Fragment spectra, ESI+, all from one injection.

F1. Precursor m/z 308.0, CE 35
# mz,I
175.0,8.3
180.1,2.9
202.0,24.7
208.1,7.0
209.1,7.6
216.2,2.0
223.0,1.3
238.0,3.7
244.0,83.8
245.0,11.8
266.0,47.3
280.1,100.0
Likely inorganic or metal-containing ion. This scan alone may not settle the call. RT 3.1 min.

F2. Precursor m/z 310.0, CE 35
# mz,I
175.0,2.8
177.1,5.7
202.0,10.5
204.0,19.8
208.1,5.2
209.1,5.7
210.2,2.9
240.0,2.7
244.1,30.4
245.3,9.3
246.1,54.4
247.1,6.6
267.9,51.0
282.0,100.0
Likely inorganic or metal-containing ion. This scan alone may not settle the call. RT 3.1 min.

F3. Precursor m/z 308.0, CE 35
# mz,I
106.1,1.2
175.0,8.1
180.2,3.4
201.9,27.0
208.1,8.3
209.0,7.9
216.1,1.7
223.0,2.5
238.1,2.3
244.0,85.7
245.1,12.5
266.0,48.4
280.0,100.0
Likely inorganic or metal-containing ion. This scan alone may not settle the call. RT 3.1 min.

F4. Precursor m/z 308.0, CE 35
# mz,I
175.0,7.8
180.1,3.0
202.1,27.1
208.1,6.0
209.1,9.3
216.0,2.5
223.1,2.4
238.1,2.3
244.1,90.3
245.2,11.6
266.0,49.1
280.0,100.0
Likely inorganic or metal-containing ion. This scan alone may not settle the call. RT 3.1 min.

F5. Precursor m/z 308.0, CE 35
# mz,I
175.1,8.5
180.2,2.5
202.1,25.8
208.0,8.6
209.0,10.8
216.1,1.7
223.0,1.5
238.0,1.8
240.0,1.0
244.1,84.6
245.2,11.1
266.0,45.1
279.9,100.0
Likely inorganic or metal-containing ion. This scan alone may not settle the call. RT 3.2 min.

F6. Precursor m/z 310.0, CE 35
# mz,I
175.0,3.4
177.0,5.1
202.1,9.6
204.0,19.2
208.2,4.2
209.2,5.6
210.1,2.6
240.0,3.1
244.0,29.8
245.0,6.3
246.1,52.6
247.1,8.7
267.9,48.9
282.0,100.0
Likely inorganic or metal-containing ion. This scan alone may not settle the call. RT 3.2 min.

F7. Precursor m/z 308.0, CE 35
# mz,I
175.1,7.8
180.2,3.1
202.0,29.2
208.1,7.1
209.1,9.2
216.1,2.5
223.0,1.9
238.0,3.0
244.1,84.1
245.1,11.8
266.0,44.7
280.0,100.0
Likely inorganic or metal-containing ion. This scan alone may not settle the call. RT 3.2 min.

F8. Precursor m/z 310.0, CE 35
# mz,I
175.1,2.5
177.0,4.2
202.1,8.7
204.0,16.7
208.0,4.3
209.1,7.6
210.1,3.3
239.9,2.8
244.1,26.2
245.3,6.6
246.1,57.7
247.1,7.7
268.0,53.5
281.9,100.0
Likely inorganic or metal-containing ion. This scan alone may not settle the call. RT 3.2 min.

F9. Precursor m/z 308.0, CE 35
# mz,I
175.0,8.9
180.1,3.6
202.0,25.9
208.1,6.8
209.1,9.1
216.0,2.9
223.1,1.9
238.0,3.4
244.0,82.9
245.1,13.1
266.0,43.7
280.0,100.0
Likely inorganic or metal-containing ion. This scan alone may not settle the call. RT 3.2 min.

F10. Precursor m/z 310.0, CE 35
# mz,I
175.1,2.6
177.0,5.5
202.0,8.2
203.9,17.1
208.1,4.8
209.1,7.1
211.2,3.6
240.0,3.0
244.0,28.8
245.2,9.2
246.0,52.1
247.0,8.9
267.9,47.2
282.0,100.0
Likely inorganic or metal-containing ion. This scan alone may not settle the call. RT 3.2 min.

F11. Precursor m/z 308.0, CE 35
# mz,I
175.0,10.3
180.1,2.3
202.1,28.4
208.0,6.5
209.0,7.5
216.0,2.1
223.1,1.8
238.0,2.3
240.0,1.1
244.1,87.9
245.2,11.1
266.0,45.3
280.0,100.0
Likely inorganic or metal-containing ion. This scan alone may not settle the call. RT 3.3 min.

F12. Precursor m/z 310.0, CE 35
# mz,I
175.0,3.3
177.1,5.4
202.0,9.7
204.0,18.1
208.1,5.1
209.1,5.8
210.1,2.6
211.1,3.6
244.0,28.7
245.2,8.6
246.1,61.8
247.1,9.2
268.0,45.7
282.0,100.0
Likely inorganic or metal-containing ion. This scan alone may not settle the call. RT 3.3 min.

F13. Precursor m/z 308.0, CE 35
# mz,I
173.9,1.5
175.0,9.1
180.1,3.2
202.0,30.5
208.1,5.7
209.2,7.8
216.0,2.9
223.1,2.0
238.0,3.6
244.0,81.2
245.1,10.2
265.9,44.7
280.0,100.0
Likely inorganic or metal-containing ion. This scan alone may not settle the call. RT 3.3 min.

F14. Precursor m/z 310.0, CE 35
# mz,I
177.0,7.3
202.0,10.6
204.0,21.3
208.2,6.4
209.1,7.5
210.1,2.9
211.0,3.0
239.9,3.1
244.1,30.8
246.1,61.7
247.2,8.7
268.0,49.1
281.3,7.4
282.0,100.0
Likely inorganic or metal-containing ion. This scan alone may not settle the call. RT 3.3 min.

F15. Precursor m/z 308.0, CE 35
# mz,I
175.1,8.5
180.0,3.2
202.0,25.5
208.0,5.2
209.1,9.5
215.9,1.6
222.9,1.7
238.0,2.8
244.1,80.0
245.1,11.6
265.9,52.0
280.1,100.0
Likely inorganic or metal-containing ion. This scan alone may not settle the call. RT 3.3 min.

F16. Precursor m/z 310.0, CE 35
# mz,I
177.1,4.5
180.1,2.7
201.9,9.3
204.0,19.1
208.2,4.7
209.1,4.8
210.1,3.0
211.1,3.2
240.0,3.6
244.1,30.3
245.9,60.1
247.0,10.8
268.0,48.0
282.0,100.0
Likely inorganic or metal-containing ion. This scan alone may not settle the call. RT 3.3 min.

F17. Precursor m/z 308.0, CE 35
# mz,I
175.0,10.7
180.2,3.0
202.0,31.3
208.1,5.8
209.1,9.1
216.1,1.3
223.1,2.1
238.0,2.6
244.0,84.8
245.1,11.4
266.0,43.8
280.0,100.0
Likely inorganic or metal-containing ion. This scan alone may not settle the call. RT 3.3 min.

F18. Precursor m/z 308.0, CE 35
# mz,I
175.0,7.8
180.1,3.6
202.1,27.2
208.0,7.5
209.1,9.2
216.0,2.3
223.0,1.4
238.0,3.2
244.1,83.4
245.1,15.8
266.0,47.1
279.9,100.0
Likely inorganic or metal-containing ion. This scan alone may not settle the call. RT 3.3 min.

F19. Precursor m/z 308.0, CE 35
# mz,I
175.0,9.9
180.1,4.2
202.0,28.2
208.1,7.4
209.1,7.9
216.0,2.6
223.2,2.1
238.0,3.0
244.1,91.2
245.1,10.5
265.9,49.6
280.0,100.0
Likely inorganic or metal-containing ion. This scan alone may not settle the call. RT 3.4 min.

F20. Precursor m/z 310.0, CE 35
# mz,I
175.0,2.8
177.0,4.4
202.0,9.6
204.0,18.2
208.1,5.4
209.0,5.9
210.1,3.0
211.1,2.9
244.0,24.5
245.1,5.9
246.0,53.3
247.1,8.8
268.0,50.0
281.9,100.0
Likely inorganic or metal-containing ion. This scan alone may not settle the call. RT 3.4 min.

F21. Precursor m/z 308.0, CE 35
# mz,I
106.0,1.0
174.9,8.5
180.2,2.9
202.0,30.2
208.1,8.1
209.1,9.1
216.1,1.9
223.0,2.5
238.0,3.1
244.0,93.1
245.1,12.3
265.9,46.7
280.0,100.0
Likely inorganic or metal-containing ion. This scan alone may not settle the call. RT 3.4 min.

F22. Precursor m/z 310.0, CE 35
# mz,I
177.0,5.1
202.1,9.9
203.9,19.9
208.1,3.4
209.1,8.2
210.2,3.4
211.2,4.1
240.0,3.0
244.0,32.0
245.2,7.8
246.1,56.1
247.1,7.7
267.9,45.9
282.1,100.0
Likely inorganic or metal-containing ion. This scan alone may not settle the call. RT 3.4 min.

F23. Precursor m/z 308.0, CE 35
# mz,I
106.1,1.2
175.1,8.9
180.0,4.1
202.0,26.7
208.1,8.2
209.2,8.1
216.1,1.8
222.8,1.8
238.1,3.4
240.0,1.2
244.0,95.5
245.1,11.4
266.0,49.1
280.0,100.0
Likely inorganic or metal-containing ion. This scan alone may not settle the call. RT 3.4 min.

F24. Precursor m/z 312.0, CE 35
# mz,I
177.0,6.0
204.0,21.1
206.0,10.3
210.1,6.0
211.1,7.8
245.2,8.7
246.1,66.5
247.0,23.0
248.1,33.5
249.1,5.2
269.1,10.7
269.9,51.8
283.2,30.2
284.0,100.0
Likely inorganic or metal-containing ion. This scan alone may not settle the call. RT 3.4 min.

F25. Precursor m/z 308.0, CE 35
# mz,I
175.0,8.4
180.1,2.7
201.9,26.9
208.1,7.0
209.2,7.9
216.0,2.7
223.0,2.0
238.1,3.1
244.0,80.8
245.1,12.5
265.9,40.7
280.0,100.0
Likely inorganic or metal-containing ion. This scan alone may not settle the call. RT 3.4 min.

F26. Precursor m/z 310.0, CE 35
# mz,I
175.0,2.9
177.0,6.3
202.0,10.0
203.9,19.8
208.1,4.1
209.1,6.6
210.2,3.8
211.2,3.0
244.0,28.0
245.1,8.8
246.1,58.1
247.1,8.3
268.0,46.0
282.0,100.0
Likely inorganic or metal-containing ion. This scan alone may not settle the call. RT 3.4 min.

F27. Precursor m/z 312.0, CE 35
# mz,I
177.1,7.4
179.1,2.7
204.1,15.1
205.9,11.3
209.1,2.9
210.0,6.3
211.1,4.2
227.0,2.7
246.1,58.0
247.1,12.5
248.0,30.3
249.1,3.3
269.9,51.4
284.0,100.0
Likely inorganic or metal-containing ion. This scan alone may not settle the call. RT 3.5 min.

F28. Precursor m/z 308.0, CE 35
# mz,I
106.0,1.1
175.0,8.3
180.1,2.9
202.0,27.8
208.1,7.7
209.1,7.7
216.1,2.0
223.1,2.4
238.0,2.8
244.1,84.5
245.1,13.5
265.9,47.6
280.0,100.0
Likely inorganic or metal-containing ion. This scan alone may not settle the call. RT 3.5 min.

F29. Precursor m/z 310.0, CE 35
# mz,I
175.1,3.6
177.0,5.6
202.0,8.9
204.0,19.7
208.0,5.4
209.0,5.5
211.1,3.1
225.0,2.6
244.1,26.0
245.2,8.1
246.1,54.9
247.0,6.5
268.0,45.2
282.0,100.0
Likely inorganic or metal-containing ion. This scan alone may not settle the call. RT 3.5 min.

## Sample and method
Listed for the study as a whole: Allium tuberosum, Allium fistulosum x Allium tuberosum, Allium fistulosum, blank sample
Mass spectrometer: LTQ-FT (Thermo Fisher Scientific)
Sample: organism: Allium fistulosum x Allium tuberosum; cultivar: Nakamidori; tissue: leaf
Study: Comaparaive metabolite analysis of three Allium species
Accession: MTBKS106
